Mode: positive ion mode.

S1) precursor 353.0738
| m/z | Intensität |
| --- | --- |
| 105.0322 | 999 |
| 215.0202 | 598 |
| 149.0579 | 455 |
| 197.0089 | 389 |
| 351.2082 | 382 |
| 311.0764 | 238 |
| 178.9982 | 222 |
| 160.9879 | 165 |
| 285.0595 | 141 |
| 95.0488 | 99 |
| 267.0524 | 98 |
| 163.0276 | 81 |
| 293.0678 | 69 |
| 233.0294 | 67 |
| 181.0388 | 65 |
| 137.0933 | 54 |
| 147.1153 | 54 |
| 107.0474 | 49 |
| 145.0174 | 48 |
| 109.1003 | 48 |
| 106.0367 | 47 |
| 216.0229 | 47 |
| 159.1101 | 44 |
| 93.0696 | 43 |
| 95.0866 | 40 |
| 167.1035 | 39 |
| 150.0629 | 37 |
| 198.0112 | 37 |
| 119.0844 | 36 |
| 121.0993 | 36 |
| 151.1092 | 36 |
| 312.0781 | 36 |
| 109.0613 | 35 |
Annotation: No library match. Formula candidates: C13H13N4O8+ (85% of fragment height); C14H17N4O3S2+ (92% of fragment height). RT = 360 s

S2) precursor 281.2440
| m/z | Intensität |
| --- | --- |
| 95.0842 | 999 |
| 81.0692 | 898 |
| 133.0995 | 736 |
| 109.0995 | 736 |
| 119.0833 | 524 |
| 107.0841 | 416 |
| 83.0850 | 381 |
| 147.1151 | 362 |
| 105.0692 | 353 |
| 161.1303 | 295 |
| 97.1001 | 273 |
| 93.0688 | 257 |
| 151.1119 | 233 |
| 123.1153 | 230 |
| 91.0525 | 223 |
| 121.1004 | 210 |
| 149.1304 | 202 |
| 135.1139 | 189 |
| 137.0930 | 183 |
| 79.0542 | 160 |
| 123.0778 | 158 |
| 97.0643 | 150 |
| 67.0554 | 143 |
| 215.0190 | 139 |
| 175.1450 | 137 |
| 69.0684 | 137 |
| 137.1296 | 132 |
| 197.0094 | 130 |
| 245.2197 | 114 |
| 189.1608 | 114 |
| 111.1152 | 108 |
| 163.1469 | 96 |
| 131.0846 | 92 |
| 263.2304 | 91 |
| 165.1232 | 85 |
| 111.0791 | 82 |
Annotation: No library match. No confident formula. Fragments with one fitting formula: 111.1152 C8H15+, 97.1001 C7H13+, 83.0850 C6H11+, 69.0684 C5H9+, 67.0554 C5H7+. RT = 364 s

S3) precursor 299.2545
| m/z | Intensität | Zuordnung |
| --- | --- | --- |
| 95.0845 | 999 | C7H11+ |
| 81.0700 | 847 | C6H9+ |
| 109.0992 | 579 |  |
| 147.1144 | 429 |  |
| 133.1000 | 371 | C10H13+ (loss of C8H22O3) |
| 93.0690 | 365 | C7H9+ |
| 123.1153 | 318 | C9H15+ (loss of C9H20O3) |
| 107.0820 | 307 |  |
| 97.1007 | 294 | C7H13+ |
| 105.0672 | 272 |  |
| 135.1152 | 271 | C10H15+ (loss of C8H20O3) |
| 161.1306 | 248 |  |
| 119.0851 | 247 | C9H11+ (loss of C9H24O3) |
| 91.0529 | 236 | C7H7+ |
| 121.0999 | 231 | C9H13+ (loss of C9H22O3) |
| 155.1416 | 230 | C10H19O+ (loss of C8H16O2) |
| 245.0649 | 220 |  |
| 151.1096 | 199 |  |
| 83.0837 | 186 | C6H11+ |
| 141.1259 | 169 | C9H17O+ (loss of C9H18O2) |
| 97.0647 | 164 | C6H9O+ |
| 71.0858 | 155 | C5H11+ |
| 137.0913 | 147 |  |
| 123.0801 | 146 | C8H11O+ (loss of C10H24O2) |
| 163.1474 | 140 | C12H19+ (loss of C6H16O3) |
| 137.1278 | 138 |  |
| 175.1453 | 136 |  |
| 85.0988 | 135 |  |
| 67.0546 | 123 | C5H7+ |
| 245.2192 | 122 |  |
| 217.0728 | 121 |  |
| 247.0799 | 114 |  |
| 109.0637 | 110 | C7H9O+ (loss of C11H26O2) |
| 131.0830 | 107 |  |
| 263.0754 | 104 |  |
| 69.0720 | 103 |  |
Annotation: Likely formula C18H34O3 ([M+H]+, ion C18H35O3+). Class: Fatty Acyls. RT = 364 s.
Candidates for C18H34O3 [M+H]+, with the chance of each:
  9-Oxooctadecanoic acid, CCCCCCCCCC(=O)CCCCCCCC(=O)O 0.46
  10-Oxooctadecanoic acid, CCCCCCCCC(=O)CCCCCCCCC(=O)O 0.05
  FA 18:1+1O, CCCCCCCCC1OC1CCCCCCCC(=O)O 0.04
  other 0.45

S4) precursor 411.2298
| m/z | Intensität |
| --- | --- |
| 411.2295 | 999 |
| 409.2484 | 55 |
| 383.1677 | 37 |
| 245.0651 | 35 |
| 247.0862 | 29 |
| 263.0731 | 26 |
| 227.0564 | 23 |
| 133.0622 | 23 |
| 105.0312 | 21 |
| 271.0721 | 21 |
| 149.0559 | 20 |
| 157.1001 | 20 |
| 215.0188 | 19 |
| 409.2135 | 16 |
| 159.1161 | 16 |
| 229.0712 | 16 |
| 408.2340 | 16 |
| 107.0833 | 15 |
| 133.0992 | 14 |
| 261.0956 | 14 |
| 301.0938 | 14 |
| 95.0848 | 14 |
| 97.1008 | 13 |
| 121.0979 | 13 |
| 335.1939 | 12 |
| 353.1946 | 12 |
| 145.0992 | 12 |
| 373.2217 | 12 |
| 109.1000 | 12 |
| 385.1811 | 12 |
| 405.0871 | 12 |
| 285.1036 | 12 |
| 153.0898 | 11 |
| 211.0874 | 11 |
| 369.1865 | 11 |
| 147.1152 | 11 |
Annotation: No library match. No confident formula. Fragments with one fitting formula: 97.1008 C7H13+. RT = 367 s

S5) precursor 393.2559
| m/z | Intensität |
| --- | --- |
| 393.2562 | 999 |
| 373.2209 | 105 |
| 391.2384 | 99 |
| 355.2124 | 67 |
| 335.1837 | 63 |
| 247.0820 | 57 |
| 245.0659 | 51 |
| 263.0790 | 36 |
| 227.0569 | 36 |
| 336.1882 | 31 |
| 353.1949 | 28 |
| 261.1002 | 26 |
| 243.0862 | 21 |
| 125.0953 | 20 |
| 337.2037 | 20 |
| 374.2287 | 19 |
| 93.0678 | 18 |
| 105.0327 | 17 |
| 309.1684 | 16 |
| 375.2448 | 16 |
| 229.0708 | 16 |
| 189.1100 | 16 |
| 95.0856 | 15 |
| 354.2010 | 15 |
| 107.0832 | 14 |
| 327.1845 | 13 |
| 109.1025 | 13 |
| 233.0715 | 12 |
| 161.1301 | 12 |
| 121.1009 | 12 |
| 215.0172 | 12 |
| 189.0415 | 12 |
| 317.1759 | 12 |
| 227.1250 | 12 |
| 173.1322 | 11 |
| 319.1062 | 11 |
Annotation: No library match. No confident formula. Losses from the precursor: H2O to 375.2448. Fragments with one fitting formula: 109.1025 C8H13+. RT = 369 s

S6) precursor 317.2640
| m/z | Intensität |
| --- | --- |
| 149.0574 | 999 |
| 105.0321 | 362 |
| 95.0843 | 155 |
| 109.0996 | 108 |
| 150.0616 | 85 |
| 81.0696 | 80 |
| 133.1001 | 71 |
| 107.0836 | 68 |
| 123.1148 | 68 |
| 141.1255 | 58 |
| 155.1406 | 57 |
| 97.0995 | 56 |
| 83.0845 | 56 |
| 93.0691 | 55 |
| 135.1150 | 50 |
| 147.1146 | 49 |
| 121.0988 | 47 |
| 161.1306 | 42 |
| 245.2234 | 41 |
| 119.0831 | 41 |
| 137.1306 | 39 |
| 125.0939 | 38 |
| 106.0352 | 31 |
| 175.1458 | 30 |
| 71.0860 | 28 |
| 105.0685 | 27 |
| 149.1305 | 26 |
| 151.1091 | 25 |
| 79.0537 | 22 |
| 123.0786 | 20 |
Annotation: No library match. No confident formula. Fragments with one fitting formula: 97.0995 C7H13+, 83.0845 C6H11+. RT = 373 s

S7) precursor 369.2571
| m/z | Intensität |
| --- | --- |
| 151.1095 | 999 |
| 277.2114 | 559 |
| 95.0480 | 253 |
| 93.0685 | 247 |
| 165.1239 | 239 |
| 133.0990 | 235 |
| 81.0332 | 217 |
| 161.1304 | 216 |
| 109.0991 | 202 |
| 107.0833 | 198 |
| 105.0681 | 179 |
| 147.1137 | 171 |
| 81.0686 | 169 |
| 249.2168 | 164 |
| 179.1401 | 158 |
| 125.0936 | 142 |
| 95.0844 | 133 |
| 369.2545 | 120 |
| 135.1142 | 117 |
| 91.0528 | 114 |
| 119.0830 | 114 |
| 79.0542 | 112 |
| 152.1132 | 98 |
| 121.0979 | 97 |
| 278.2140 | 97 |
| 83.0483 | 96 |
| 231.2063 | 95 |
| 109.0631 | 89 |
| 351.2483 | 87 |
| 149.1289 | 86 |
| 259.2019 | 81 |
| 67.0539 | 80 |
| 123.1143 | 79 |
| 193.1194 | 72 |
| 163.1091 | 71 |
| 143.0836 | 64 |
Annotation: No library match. No confident formula. RT = 380 s

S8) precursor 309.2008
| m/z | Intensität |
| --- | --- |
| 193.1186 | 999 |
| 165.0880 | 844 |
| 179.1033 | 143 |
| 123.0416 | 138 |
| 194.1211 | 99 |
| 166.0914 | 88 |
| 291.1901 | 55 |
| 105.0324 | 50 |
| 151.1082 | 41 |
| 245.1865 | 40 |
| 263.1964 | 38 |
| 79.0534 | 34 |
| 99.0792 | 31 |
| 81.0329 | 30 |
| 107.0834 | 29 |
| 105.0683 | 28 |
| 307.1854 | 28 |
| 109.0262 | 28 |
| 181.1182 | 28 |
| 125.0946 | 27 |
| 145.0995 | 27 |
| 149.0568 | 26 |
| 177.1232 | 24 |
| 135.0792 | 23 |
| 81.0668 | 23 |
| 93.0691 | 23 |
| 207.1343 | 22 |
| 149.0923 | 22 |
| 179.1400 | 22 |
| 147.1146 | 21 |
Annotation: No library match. Formula candidates: C13H29N2O6+ (90% of fragment height). Top candidate: [M+H]+ of C13H28N2O6. Under C13H29N2O6+: fragments: 291.1901 C13H27N2O5+, 193.1186 C7H17N2O4+, 179.1033 C6H15N2O4+, 165.0880 C5H13N2O4+, 151.1082 C5H15N2O3+, 123.0416 C2H7N2O4+, 105.0324 C7H5O+. RT = 384 s

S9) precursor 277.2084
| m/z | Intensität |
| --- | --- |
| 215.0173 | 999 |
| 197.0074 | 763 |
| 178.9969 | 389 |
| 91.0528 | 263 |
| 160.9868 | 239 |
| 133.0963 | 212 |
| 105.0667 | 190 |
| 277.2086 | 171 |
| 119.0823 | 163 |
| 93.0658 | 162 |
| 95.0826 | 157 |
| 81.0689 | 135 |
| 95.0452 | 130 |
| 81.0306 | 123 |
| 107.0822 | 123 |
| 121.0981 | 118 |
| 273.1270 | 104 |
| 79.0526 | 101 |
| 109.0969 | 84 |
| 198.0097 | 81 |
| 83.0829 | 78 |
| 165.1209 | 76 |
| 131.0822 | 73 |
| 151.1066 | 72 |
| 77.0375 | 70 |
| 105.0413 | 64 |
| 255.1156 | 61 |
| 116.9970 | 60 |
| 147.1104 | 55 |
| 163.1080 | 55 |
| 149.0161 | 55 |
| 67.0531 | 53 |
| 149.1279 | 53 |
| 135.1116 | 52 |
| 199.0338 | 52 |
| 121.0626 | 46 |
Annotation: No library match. No confident formula. Fragments with one fitting formula: 151.1066 C5H15N2O3+, 135.1116 C5H15N2O2+. RT = 404 s

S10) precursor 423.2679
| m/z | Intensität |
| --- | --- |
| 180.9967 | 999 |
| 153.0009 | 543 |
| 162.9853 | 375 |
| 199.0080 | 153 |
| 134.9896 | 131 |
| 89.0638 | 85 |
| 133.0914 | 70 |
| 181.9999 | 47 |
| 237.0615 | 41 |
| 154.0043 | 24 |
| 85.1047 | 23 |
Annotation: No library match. Formula candidates: C23H39N2O3S+ (81% of fragment height). RT = 450 s

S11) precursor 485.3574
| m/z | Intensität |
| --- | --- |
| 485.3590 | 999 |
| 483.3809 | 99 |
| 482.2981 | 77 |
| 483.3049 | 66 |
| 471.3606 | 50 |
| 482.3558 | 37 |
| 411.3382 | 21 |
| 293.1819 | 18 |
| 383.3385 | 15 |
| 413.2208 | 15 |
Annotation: Tentative composition C29H50NaO4+. Another ion of the same compound would help confirm this. RT = 491 s

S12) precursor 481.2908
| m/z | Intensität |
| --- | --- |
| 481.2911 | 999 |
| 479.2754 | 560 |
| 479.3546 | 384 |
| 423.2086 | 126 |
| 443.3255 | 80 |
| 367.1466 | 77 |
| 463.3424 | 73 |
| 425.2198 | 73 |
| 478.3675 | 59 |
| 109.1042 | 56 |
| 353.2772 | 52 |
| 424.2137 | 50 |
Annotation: Tentative composition C32H37N2O2+. This scan alone may not settle the call. RT = 495 s

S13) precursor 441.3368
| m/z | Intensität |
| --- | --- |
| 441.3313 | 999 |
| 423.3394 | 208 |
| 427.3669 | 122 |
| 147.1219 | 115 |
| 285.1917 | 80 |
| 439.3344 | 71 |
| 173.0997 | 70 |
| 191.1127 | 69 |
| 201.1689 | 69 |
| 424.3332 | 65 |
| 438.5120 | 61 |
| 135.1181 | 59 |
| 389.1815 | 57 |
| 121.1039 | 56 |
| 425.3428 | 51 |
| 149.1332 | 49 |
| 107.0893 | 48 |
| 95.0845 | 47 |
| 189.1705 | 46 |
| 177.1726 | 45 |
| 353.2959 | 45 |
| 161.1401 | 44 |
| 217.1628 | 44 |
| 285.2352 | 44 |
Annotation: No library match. No confident formula. Fragments with one fitting formula: 161.1401 C6H17N4O+, 149.1332 C11H17+, 135.1181 C10H15+. RT = 495 s

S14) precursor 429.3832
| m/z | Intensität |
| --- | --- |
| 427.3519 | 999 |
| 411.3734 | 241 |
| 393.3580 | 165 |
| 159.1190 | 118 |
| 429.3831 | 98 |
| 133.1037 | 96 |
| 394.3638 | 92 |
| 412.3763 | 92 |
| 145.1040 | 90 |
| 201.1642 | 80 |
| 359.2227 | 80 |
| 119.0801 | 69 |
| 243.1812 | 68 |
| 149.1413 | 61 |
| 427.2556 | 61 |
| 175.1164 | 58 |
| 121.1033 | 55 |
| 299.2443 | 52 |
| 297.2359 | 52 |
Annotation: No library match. No confident formula. Losses from the precursor: H2O to 411.3734. Fragments with one fitting formula: 149.1413 C5H17N4O+, 119.0801 C4H11N2O2+. RT = 504 s

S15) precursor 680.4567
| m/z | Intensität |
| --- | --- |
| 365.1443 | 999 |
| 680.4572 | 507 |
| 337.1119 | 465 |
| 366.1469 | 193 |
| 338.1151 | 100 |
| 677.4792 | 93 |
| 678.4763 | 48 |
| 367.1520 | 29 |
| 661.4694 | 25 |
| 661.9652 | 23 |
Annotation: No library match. Formula candidates: C41H62NO7+ (71% of fragment height). RT = 553 s

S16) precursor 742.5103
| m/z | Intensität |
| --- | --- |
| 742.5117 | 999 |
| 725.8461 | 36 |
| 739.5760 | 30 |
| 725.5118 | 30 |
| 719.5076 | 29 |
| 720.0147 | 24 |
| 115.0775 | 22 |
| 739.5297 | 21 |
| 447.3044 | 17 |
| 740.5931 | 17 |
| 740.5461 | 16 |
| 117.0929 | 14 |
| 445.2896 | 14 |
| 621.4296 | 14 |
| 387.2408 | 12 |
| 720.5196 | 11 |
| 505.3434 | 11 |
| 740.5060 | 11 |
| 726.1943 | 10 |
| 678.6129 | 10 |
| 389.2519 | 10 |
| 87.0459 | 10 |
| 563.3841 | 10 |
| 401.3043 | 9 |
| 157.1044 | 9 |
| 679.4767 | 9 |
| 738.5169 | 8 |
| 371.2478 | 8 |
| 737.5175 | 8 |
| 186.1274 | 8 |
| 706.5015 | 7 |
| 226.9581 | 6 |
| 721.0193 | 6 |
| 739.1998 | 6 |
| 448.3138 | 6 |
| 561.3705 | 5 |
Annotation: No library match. No confident formula. Fragments with one fitting formula: 117.0929 C6H13O2+, 87.0459 C4H7O2+. RT = 572 s

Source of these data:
Acquired on: impact
Method: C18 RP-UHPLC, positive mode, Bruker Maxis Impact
Run type: blank
Dataset: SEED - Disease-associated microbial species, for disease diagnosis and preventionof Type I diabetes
